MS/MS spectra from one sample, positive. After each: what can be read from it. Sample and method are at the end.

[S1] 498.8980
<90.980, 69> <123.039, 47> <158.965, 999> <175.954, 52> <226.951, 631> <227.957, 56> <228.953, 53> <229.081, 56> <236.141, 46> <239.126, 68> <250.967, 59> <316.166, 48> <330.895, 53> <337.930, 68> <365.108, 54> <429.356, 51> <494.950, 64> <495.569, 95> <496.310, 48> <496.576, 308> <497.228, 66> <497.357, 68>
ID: Reads as inorganic or metal-containing ion. A better scan would help confirm this. (p = 0.62). tR 11.2 min.

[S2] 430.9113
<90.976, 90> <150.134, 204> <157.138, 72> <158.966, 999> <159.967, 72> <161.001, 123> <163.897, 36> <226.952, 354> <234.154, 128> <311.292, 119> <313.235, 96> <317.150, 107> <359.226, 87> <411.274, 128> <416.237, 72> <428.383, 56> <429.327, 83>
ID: Reads as inorganic or metal-containing ion. A better scan would help confirm this. (p = 0.78). tR 10.9 min.

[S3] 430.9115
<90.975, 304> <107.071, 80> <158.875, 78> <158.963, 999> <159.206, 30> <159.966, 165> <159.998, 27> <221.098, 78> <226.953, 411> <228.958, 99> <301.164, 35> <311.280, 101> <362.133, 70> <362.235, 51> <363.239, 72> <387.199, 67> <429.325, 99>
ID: Reads as inorganic or metal-containing ion. (p = 0.80). tR 11.4 min.

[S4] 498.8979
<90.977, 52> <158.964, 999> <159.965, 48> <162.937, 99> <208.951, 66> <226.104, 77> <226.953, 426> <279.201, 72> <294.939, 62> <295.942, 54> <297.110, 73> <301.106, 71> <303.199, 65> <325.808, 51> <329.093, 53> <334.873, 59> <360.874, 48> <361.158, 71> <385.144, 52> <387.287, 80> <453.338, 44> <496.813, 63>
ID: Reads as inorganic or metal-containing ion. A better scan would help confirm this. (p = 0.66). tR 10.0 min.

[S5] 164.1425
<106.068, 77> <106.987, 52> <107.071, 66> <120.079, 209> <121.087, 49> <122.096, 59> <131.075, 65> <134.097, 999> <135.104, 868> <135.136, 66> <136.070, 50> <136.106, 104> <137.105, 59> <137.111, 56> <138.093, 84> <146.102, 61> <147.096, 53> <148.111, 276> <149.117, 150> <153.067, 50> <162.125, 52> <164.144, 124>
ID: Ion C11H18N+, likely [M+H]+ of C11H17N; structure open. A better scan would help confirm this. (p = 0.88). tR 11.8 min.
Assigned peaks: 164.144 C11H18N+ (precursor) | 148.111 C10H14N+ | 134.097 C9H12N+ | 122.096 C8H12N+ | 120.079 C8H10N+

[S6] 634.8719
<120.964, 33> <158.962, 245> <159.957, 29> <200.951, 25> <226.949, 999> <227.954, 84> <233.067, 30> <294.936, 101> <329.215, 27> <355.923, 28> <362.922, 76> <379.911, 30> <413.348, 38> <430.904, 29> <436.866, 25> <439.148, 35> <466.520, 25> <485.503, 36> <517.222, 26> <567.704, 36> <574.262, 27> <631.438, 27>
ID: Reads as inorganic or metal-containing ion. (p = 0.80). tR 11.5 min.

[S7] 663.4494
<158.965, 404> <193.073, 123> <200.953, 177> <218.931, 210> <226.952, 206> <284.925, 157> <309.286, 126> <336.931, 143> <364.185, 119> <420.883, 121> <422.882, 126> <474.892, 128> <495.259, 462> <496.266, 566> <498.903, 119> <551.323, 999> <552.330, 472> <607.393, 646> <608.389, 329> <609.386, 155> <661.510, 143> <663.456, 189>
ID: Best ion formula, uncertain: C42H64O4P+. A better scan would help confirm this. Some main peaks are unassigned, so the spectrum may be mixed. tR 12.0 min.

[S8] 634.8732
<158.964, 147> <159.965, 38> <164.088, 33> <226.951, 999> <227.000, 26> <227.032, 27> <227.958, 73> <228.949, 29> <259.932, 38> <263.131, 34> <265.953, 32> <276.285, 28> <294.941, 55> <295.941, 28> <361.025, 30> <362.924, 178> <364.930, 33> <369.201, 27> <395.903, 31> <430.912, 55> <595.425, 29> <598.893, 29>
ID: Reads as inorganic or metal-containing ion. (p = 0.80). tR 12.0 min.

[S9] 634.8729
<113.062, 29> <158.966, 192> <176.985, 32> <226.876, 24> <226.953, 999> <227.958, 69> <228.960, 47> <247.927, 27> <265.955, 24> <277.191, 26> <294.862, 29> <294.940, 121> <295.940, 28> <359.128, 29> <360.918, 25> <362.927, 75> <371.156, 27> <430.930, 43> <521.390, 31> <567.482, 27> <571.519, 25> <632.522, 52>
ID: Reads as inorganic or metal-containing ion. (p = 0.80). tR 11.0 min.

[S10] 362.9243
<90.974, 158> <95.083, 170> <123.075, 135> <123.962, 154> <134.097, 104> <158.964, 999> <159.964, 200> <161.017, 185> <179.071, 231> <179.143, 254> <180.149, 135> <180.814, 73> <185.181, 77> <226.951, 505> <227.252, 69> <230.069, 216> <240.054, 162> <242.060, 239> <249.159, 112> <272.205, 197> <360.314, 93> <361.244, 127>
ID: Reads as inorganic or metal-containing ion. A better scan would help confirm this. (p = 0.71). tR 11.3 min.

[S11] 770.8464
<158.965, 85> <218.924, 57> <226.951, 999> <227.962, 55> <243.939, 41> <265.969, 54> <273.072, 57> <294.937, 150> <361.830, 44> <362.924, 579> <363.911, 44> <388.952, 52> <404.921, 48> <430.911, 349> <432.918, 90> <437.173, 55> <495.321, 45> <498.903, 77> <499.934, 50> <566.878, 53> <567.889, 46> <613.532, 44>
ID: Reads as salt cluster ion (C11H7O18F6Na10+). A better scan would help confirm this. (p = 0.86). tR 11.7 min.

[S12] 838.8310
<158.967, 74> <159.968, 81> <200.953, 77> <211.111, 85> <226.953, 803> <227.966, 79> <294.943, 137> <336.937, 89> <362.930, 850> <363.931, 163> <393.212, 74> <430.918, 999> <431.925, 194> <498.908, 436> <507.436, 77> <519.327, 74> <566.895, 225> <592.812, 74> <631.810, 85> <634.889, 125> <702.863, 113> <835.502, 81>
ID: Reads as salt cluster ion (C9H8O17F12P2Na7+). A better scan would help confirm this. (p = 0.73). tR 11.0 min.

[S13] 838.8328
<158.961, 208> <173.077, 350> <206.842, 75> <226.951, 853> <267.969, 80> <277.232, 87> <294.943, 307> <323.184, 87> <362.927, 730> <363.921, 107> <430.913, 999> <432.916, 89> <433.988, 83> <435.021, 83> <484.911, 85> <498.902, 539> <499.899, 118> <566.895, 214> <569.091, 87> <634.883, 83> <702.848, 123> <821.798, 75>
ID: Reads as salt cluster ion (C12H8O20F6Na11+). A better scan would help confirm this. (p = 0.88). tR 12.1 min.

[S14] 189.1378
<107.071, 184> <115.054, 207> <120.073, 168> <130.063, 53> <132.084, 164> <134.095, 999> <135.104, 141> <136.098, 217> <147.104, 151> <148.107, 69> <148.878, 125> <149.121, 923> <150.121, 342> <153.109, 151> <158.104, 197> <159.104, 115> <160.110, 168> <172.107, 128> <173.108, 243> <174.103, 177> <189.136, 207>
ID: Best ion formula, uncertain: C12H17N2+. A better scan would help confirm this. (p = 0.77). tR 10.8 min.
Assigned peaks: 173.108 C11H13N2+ | 160.110 C11H14N+ | 134.095 C9H12N+ | 115.054 C9H7+

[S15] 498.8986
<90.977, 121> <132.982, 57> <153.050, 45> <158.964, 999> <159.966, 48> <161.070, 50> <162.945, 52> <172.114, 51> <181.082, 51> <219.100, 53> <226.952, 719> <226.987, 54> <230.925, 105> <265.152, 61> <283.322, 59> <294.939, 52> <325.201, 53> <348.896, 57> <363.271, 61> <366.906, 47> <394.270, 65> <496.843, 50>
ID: Reads as inorganic or metal-containing ion. A better scan would help confirm this. (p = 0.62). tR 11.7 min.

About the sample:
Organism or sample type: Acropora yongei
Instrument: maXis
Extract: 70% methanol
Method: C18 UPLC, positive ESI, maXis Q-TOF
Material: coral tissue extract
Dataset: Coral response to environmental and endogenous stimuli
